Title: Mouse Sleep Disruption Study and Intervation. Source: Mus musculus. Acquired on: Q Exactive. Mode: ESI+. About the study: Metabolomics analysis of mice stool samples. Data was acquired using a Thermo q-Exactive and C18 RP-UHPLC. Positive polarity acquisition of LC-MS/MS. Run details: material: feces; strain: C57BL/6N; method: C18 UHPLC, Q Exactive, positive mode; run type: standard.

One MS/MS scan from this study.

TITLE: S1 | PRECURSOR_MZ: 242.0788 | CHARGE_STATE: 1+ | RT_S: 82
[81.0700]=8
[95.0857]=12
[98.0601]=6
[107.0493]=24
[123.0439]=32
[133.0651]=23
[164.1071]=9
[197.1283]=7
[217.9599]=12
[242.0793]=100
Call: Ion C12H13NNaO3+, likely [M+Na]+ of C12H13NO3; structure open. Another ion of the same compound would help confirm this.
Peak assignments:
- 242.0793: C12H13NNaO3+ precursor
- 133.0651: C9H9O+
- 123.0439: C7H7O2+
- 107.0493: C7H7O+
- 98.0601: C5H8NO+
- 95.0857: C7H11+
- 81.0700: C6H9+
